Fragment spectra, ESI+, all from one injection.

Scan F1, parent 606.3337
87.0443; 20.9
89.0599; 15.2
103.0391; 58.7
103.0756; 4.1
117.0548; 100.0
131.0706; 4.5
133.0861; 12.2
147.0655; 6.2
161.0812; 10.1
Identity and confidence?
Likely COC(=O)COCCOCCOCCOCCOCCOCCOCCOCCOCCOCCOCC(=O)O (C25H48O15, [M+NH4]+). Class: Carboxylic acids and derivatives. Confidence 0.71. RT 314 s.
Peaks: 161.0812: C7H13O4+; 147.0655: C6H11O4+; 133.0861: C6H13O3+; 131.0706: C6H11O3+; 117.0548: C5H9O3+; 103.0756: C5H11O2+; 103.0391: C4H7O3+; 89.0599: C4H9O2+; 87.0443: C4H7O2+
Structure candidates for C25H48O15 [M+NH4]+, most likely first: COC(=O)COCCOCCOCCOCCOCCOCCOCCOCCOCCOCCOCC(=O)O (71%); not listed (29%)

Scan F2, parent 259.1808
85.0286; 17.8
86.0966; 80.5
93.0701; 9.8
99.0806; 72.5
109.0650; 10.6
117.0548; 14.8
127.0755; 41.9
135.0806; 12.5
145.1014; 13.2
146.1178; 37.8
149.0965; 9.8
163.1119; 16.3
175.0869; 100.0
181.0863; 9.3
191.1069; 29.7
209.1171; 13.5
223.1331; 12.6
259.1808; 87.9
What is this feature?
Best ion formula, uncertain: C16H23N2O+. Confidence 0.60. RT 303 s.
Peaks: 259.1808: C16H23N2O+ (precursor); 175.0869: C10H11N2O+ (loss of C6H12); 163.1119: C11H15O+ (loss of C5H8N2); 149.0965: C10H13O+ (loss of C6H10N2); 145.1014: C11H13+ (loss of C5H10N2O); 135.0806: C9H11O+ (loss of C7H12N2); 109.0650: C7H9O+ (loss of C9H14N2); 99.0806: C6H11O+ (loss of C10H12N2); 93.0701: C7H9+ (loss of C9H14N2O); 86.0966: C5H12N+ (loss of C11H11NO)

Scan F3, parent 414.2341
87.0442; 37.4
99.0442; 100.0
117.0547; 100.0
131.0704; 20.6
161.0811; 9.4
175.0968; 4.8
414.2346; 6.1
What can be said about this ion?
[M+NH4]+ of C17H32O10; a weak lead is COC(=O)CCOCCOCCOCCOCCOCCOCC(=O)OC or something close to it. Class: Carboxylic acids and derivatives. Confidence 0.51. RT 324 s.
Peaks: 414.2346: C17H36NO10+ (precursor); 175.0968: C8H15O4+; 161.0811: C7H13O4+; 131.0704: C6H11O3+; 117.0547: C5H9O3+; 99.0442: C5H7O2+; 87.0442: C4H7O2+
Structure candidates for C17H32O10 [M+NH4]+, most likely first: COC(=O)CCOCCOCCOCCOCCOCCOCCC(=O)O (22%); COC(=O)CCOCCOCCOCCOCCOCCOCC(=O)OC (10%); not listed (68%)

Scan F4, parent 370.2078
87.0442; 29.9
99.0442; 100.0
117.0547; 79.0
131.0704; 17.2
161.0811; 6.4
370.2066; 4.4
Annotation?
[M+NH4]+ of C15H28O9; a weak lead is COC(=O)CCOCCOCCOCCOCCOCCC(=O)O or something close to it. Class: Carboxylic acids and derivatives. Confidence 0.51. RT 310 s.
Peaks: 370.2066: C15H32NO9+ (precursor); 161.0811: C7H13O4+; 131.0704: C6H11O3+; 117.0547: C5H9O3+; 99.0442: C5H7O2+; 87.0442: C4H7O2+
Structure candidates for C15H28O9 [M+NH4]+, most likely first: COC(=O)CCOCCOCCOCCOCCOCCC(=O)O (36%); COC(=O)CCOCCOCCOCCOCCOCC(=O)OC (16%); not listed (48%)

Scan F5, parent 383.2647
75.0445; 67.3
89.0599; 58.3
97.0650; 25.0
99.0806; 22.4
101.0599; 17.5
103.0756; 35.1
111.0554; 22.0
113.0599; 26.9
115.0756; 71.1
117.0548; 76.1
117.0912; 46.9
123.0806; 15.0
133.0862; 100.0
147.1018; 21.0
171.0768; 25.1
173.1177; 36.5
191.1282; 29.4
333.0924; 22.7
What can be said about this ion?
C18H39O8+; most likely C18H38O8 as [M+H]+. No structure assigned. Confidence 0.87. RT 312 s.
Peaks: 191.1282: C9H19O4+ (loss of C9H20O4); 173.1177: C9H17O3+; 147.1018: C7H15O3+; 133.0862: C6H13O3+; 123.0806: C8H11O+; 117.0912: C6H13O2+; 117.0548: C5H9O3+; 115.0756: C6H11O2+; 113.0599: C6H9O2+; 103.0756: C5H11O2+; 101.0599: C5H9O2+; 99.0806: C6H11O+; 97.0650: C6H9O+; 89.0599: C4H9O2+; 75.0445: C3H7O2+

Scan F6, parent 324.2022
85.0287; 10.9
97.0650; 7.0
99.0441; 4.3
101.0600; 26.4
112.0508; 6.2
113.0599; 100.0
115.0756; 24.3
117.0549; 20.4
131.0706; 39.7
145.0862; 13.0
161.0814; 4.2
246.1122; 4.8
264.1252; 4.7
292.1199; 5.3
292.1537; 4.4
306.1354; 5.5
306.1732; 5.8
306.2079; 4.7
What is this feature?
C14H30NO7+; most likely C14H26O7 as [M+NH4]+. No structure assigned. Confidence 0.73. RT 319 s.
Peaks: 161.0814: C7H13O4+ (loss of C7H17NO3); 145.0862: C7H13O3+ (loss of C7H17NO4); 131.0706: C6H11O3+ (loss of C8H19NO4); 117.0549: C5H9O3+; 115.0756: C6H11O2+; 113.0599: C6H9O2+; 101.0600: C5H9O2+; 99.0441: C5H7O2+; 97.0650: C6H9O+; 85.0287: C4H5O2+

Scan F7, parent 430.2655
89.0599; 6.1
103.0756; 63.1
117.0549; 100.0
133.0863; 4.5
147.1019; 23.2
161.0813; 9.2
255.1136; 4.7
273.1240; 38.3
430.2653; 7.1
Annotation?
Tentatively COCCOCCOCCOCCOCCOCCOCCOCC(=O)OC (C18H36O10, [M+NH4]+). Class: Carboxylic acids and derivatives. Confidence 0.68. RT 305 s.
Peaks: 430.2653: C18H40NO10+ (precursor); 161.0813: C7H13O4+; 147.1019: C7H15O3+; 133.0863: C6H13O3+; 117.0549: C5H9O3+; 103.0756: C5H11O2+; 89.0599: C4H9O2+
Structure candidates for C18H36O10 [M+NH4]+, most likely first: COCCOCCOCCOCCOCCOCCOCCOCC(=O)OC (68%); COCCOCCOCCOCCOCCOCCOCCOCCC(=O)O (5%); not listed (27%)

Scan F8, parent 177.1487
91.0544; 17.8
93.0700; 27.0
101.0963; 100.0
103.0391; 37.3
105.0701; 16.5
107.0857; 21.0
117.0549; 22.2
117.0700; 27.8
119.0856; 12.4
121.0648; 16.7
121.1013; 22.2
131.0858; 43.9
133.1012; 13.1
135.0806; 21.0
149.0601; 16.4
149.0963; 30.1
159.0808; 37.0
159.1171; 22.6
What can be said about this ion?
C9H21O3+; most likely C9H20O3 as [M+H]+. No structure assigned. RT 331 s.

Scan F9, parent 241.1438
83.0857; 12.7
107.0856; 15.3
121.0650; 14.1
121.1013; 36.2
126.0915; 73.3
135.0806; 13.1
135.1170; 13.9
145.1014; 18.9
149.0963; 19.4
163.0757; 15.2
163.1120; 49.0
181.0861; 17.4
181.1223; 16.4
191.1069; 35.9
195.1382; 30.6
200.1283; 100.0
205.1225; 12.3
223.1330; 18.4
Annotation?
C13H21O4+; most likely C13H20O4 as [M+H]+. No structure assigned. Confidence 0.84. RT 325 s.
Peaks: 223.1330: C13H19O3+ (loss of H2O); 205.1225: C13H17O2+ (loss of 2 H2O); 195.1382: C12H19O2+ (loss of CH2O2); 191.1069: C12H15O2+ (loss of CH6O2); 181.1223: C11H17O2+ (loss of C2H4O2); 181.0861: C10H13O3+ (loss of C3H8O); 163.1120: C11H15O+ (loss of C2H6O3); 163.0757: C10H11O2+ (loss of C3H10O2); 149.0963: C10H13O+ (loss of C3H8O3); 145.1014: C11H13+ (loss of C2H8O4); 135.1170: C10H15+ (loss of C3H6O4); 135.0806: C9H11O+ (loss of C4H10O3); 121.1013: C9H13+ (loss of C4H8O4); 121.0650: C8H9O+ (loss of C5H12O3); 107.0856: C8H11+ (loss of C5H10O4); 83.0857: C6H11+ (loss of C7H10O4)

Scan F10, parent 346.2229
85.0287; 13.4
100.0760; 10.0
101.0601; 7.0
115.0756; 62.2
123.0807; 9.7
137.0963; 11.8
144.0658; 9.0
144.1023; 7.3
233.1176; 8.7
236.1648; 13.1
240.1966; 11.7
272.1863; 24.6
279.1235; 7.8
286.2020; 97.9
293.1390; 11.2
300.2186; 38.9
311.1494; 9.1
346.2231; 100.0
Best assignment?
C17H32NO6+; most likely C17H31NO6 as [M+H]+. No structure assigned. Confidence 0.81. RT 322 s.
Peaks: 346.2231: C17H32NO6+ (precursor); 286.2020: C15H28NO4+ (loss of C2H4O2); 272.1863: C14H26NO4+ (loss of C3H6O2); 240.1966: C14H26NO2+ (loss of C3H6O4); 236.1648: C14H22NO2+ (loss of C3H10O4); 233.1176: C14H17O3+ (loss of C3H15NO3); 144.1023: C7H14NO2+; 144.0658: C6H10NO3+; 137.0963: C9H13O+; 123.0807: C8H11O+; 115.0756: C6H11O2+; 101.0601: C5H9O2+; 100.0760: C5H10NO+; 85.0287: C4H5O2+

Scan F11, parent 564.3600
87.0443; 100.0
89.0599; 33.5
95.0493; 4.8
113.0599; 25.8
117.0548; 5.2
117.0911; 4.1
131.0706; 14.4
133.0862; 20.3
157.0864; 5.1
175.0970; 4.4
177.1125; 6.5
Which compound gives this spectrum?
Likely dodecaethylene glycol, OCCOCCOCCOCCOCCOCCOCCOCCOCCOCCOCCOCCO (C24H50O13, [M+NH4]+). Confidence 0.86. RT 305 s.
Peaks: 177.1125: C8H17O4+; 175.0970: C8H15O4+; 157.0864: C8H13O3+; 133.0862: C6H13O3+; 131.0706: C6H11O3+; 117.0911: C6H13O2+; 117.0548: C5H9O3+; 113.0599: C6H9O2+; 95.0493: C6H7O+; 89.0599: C4H9O2+; 87.0443: C4H7O2+
Structure candidates for C24H50O13 [M+NH4]+, most likely first: dodecaethylene glycol, OCCOCCOCCOCCOCCOCCOCCOCCOCCOCCOCCOCCO (86%); not listed (14%)

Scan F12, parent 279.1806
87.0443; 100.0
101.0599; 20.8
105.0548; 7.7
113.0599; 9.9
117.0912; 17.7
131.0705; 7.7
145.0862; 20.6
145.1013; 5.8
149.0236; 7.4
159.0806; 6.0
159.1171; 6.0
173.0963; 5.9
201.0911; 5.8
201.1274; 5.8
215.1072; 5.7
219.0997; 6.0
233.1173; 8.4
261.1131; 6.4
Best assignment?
C13H27O6+; most likely C13H26O6 as [M+H]+. No structure assigned. Confidence 0.89. RT 331 s.
Peaks: 159.1171: C12H15+ (loss of CH12O6); 145.1013: C11H13+ (loss of C2H14O6); 145.0862: C7H13O3+ (loss of C6H14O3); 131.0705: C6H11O3+ (loss of C7H16O3); 117.0912: C6H13O2+ (loss of C7H14O4); 113.0599: C6H9O2+ (loss of C7H18O4); 105.0548: C4H9O3+ (loss of C9H18O3); 101.0599: C5H9O2+ (loss of C8H18O4); 87.0443: C4H7O2+ (loss of C9H20O4)

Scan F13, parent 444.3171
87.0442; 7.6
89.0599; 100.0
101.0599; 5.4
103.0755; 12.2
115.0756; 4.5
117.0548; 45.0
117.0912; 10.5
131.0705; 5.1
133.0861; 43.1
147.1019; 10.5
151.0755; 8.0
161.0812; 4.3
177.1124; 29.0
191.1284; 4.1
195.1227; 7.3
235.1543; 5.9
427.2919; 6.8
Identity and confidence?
[M+NH4]+ of C20H42O9; a weak lead is OCCOCCOCCOCCCCOCCCCOCCOCCOCCO or something close to it. Confidence 0.51. RT 328 s.
Peaks: 427.2919: C20H43O9+ (loss of NH3); 235.1543: C11H23O5+; 195.1227: C8H19O5+; 191.1284: C9H19O4+; 177.1124: C8H17O4+; 161.0812: C7H13O4+; 151.0755: C9H11O2+; 147.1019: C7H15O3+; 133.0861: C6H13O3+; 131.0705: C6H11O3+; 117.0912: C6H13O2+; 117.0548: C5H9O3+; 115.0756: C6H11O2+; 103.0755: C5H11O2+; 101.0599: C5H9O2+; 89.0599: C4H9O2+; 87.0442: C4H7O2+

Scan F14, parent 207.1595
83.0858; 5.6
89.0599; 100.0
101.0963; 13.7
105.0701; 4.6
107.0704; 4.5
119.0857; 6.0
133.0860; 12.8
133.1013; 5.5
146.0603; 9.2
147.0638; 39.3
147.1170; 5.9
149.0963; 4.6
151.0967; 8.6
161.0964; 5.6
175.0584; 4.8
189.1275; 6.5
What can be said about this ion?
[M+H]+ of C10H22O4; a weak lead is Triethylene glycol monobutyl ether, CCCCOCCOCCOCCO or something close to it. Class: Organooxygen compounds. Confidence 0.66. RT 321 s.
Peaks: 151.0967: C6H15O4+ (loss of C4H8); 133.0860: C6H13O3+ (loss of C4H10O); 119.0857: C9H11+ (loss of CH12O4); 107.0704: C4H11O3+ (loss of C6H12O); 105.0701: C8H9+ (loss of C2H14O4); 101.0963: C6H13O+ (loss of C4H10O3); 89.0599: C4H9O2+ (loss of C6H14O2); 83.0858: C6H11+ (loss of C4H12O4)
Structure candidates for C10H22O4 [M+H]+, most likely first: Triethylene glycol monobutyl ether, CCCCOCCOCCOCCO (13%); not listed (87%)

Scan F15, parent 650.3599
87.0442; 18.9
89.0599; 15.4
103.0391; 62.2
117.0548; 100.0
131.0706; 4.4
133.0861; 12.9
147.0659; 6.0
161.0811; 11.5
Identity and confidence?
Tentatively COC(=O)COCCOCCOCCOCCOCCOCCOCCOCCOCCOCCOCCOCC(=O)O (C27H52O16, [M+NH4]+). Class: Carboxylic acids and derivatives. Confidence 0.70. RT 322 s.
Peaks: 161.0811: C7H13O4+; 147.0659: C6H11O4+; 133.0861: C6H13O3+; 131.0706: C6H11O3+; 117.0548: C5H9O3+; 103.0391: C4H7O3+; 89.0599: C4H9O2+; 87.0442: C4H7O2+
Structure candidates for C27H52O16 [M+NH4]+, most likely first: COC(=O)COCCOCCOCCOCCOCCOCCOCCOCCOCCOCCOCCOCC(=O)O (70%); not listed (30%)

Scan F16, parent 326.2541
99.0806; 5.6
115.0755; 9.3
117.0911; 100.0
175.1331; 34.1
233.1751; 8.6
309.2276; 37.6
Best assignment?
[M+NH4]+ of C15H32O6; a weak lead is PPG (5), CC(O)COC(C)COC(C)COC(C)COC(C)CO or something close to it. Class: Organooxygen compounds. Confidence 0.57. RT 328 s.
Peaks: 309.2276: C15H33O6+ (loss of NH3); 233.1751: C12H25O4+ (loss of C3H11NO2); 175.1331: C9H19O3+ (loss of C6H17NO3); 117.0911: C6H13O2+; 115.0755: C6H11O2+; 99.0806: C6H11O+
Structure candidates for C15H32O6 [M+NH4]+, most likely first: PPG (5), CC(O)COC(C)COC(C)COC(C)COC(C)CO (33%); OCCCOCCCOCCCOCCCOCCCO (22%); CC(O)COCC(C)OCC(C)OCC(C)OCC(C)O (in silico) (6%); CC(O)COC(C)COCC(C)OCC(C)OCC(C)O (4%); CC(O)COCC(C)OC(C)COCC(C)OC(C)CO (3%); not listed (32%)

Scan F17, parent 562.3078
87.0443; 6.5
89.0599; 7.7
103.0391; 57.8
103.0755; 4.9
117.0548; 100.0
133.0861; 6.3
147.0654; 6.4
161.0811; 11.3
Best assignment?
Tentatively COC(=O)COCCOCCOCCOCCOCCOCCOCCOCCOCCOCC(=O)O (C23H44O14, [M+NH4]+). Class: Carboxylic acids and derivatives. Confidence 0.63. RT 304 s.
Peaks: 161.0811: C7H13O4+; 147.0654: C6H11O4+; 133.0861: C6H13O3+; 117.0548: C5H9O3+; 103.0755: C5H11O2+; 103.0391: C4H7O3+; 89.0599: C4H9O2+; 87.0443: C4H7O2+
Structure candidates for C23H44O14 [M+NH4]+, most likely first: COC(=O)COCCOCCOCCOCCOCCOCCOCCOCCOCCOCC(=O)O (63%); not listed (37%)

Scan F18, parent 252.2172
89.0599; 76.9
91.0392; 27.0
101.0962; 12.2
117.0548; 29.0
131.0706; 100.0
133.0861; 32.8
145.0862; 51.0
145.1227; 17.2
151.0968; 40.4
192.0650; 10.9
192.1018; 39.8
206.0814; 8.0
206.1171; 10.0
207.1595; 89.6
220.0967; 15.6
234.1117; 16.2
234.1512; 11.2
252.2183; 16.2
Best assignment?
C12H30NO4+; most likely C12H26O4 as [M+NH4]+. No structure assigned. Confidence 0.79. RT 316 s.
Peaks: 252.2183: C12H30NO4+ (precursor); 207.1595: C10H23O4+ (loss of C2H7N); 151.0968: C6H15O4+ (loss of C6H15N); 133.0861: C6H13O3+ (loss of C6H17NO); 131.0706: C6H11O3+ (loss of C6H19NO); 117.0548: C5H9O3+ (loss of C7H21NO); 101.0962: C6H13O+ (loss of C6H17NO3); 91.0392: C3H7O3+ (loss of C9H23NO); 89.0599: C4H9O2+ (loss of C8H21NO2)

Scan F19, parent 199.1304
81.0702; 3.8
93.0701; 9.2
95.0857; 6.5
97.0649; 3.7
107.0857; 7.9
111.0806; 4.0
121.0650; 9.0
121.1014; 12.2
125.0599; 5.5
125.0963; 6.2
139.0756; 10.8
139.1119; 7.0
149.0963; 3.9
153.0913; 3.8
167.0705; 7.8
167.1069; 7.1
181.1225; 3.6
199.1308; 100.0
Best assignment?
Best ion formula, uncertain: C9H20NaO3+. Another ion of the same compound would help confirm this. RT 330 s.

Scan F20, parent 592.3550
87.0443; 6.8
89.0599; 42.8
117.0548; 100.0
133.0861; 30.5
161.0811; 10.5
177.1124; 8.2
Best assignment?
Likely COC(=O)COCCOCCOCCOCCOCCOCCOCCOCCOCCOCCOCCO (C25H50O14, [M+NH4]+). Confidence 0.74. RT 306 s.
Peaks: 177.1124: C8H17O4+; 161.0811: C7H13O4+; 133.0861: C6H13O3+; 117.0548: C5H9O3+; 89.0599: C4H9O2+; 87.0443: C4H7O2+
Structure candidates for C25H50O14 [M+NH4]+, most likely first: COC(=O)COCCOCCOCCOCCOCCOCCOCCOCCOCCOCCOCCO (74%); not listed (26%)

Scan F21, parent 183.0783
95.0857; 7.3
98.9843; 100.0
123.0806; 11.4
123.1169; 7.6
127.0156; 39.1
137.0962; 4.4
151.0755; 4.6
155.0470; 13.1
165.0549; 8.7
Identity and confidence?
Triethyl phosphate, CCOP(=O)(OCC)OCC; C6H15O4P, [M+H]+. No standard was run. Class: Organic phosphoric acids and derivatives. A better scan would help confirm this. Confidence 0.91. RT 322 s.
Peaks: 155.0470: C4H12O4P+ (loss of C2H4); 127.0156: C2H8O4P+ (loss of C4H8); 98.9843: H4O4P+ (loss of C6H12)
Structure candidates for C6H15O4P [M+H]+, most likely first: Triethyl phosphate, CCOP(=O)(OCC)OCC (91%); not listed (9%)

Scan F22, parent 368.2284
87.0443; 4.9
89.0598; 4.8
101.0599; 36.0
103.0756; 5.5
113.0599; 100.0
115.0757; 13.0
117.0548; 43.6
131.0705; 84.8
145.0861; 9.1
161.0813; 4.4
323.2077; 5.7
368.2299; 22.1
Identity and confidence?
C16H34NO8+; most likely C16H30O8 as [M+NH4]+. No structure assigned. Confidence 0.87. RT 333 s.
Peaks: 368.2299: C16H34NO8+ (precursor); 323.2077: C15H31O7+ (loss of CH3NO); 161.0813: C7H13O4+; 145.0861: C7H13O3+; 131.0705: C6H11O3+; 117.0548: C5H9O3+; 115.0757: C6H11O2+; 113.0599: C6H9O2+; 103.0756: C5H11O2+; 101.0599: C5H9O2+; 89.0598: C4H9O2+; 87.0443: C4H7O2+

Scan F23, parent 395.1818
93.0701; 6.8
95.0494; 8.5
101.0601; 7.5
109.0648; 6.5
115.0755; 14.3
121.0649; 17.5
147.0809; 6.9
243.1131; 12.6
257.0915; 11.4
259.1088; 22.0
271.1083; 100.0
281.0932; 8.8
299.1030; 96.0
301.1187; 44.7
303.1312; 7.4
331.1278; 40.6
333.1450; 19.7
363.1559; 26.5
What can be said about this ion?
Tentative formulas, best first: C19H27N2O7+, score 0.54. If right, neutral C19H26N2O7, [M+H]+. If C19H27N2O7+: main product ions: 363.1559 C18H23N2O6+, 333.1450 C17H21N2O5+, 301.1187 C16H17N2O4+, 299.1030 C16H15N2O4+, 281.0932 C16H13N2O3+, 259.1088 C14H15N2O3+, 243.1131 C14H15N2O2+, 147.0809 C10H11O+, 121.0649 C8H9O+, 115.0755 C6H11O2+, 109.0648 C7H9O+, 101.0601 C5H9O2+, 95.0494 C6H7O+, 93.0701 C7H9+. Precursor loses CH4O to 363.1559. RT 311 s.

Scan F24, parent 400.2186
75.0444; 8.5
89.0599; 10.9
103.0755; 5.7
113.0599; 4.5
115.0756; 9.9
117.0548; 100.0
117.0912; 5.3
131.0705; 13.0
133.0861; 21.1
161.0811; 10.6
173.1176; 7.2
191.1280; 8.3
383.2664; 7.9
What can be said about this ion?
C16H34NO10+; most likely C16H30O10 as [M+NH4]+. No structure assigned. Class: Carboxylic acids and derivatives. Confidence 0.72. RT 306 s.
Peaks: 191.1280: C9H19O4+; 173.1176: C9H17O3+; 161.0811: C7H13O4+; 133.0861: C6H13O3+; 131.0705: C6H11O3+; 117.0912: C6H13O2+; 117.0548: C5H9O3+; 115.0756: C6H11O2+; 113.0599: C6H9O2+; 103.0755: C5H11O2+; 89.0599: C4H9O2+; 75.0444: C3H7O2+
Structure candidates for C16H30O10 [M+NH4]+, most likely first: COC(=O)COCCOCCOCCOCCOCCOCC(=O)OC (30%); O=C(O)CCOCCOCCOCCOCCOCCOCCC(=O)O (26%); not listed (44%)

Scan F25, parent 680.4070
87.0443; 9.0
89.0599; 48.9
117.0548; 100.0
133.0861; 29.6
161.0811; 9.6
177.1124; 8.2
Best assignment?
Tentatively COC(=O)COCCOCCOCCOCCOCCOCCOCCOCCOCCOCCOCCOCCOCCO (C29H58O16, [M+NH4]+). Class: Carboxylic acids and derivatives. Confidence 0.69. RT 321 s.
Peaks: 177.1124: C8H17O4+; 161.0811: C7H13O4+; 133.0861: C6H13O3+; 117.0548: C5H9O3+; 89.0599: C4H9O2+; 87.0443: C4H7O2+
Structure candidates for C29H58O16 [M+NH4]+, most likely first: COC(=O)COCCOCCOCCOCCOCCOCCOCCOCCOCCOCCOCCOCCOCCO (69%); O=C(O)CCOCCOCCOCCOCCOCCOCCOCCOCCOCCOCCOCCOCCOCCO (3%); not listed (28%)

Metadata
Source given for the study: environmental samples
MS platform: Q Exactive
Preparation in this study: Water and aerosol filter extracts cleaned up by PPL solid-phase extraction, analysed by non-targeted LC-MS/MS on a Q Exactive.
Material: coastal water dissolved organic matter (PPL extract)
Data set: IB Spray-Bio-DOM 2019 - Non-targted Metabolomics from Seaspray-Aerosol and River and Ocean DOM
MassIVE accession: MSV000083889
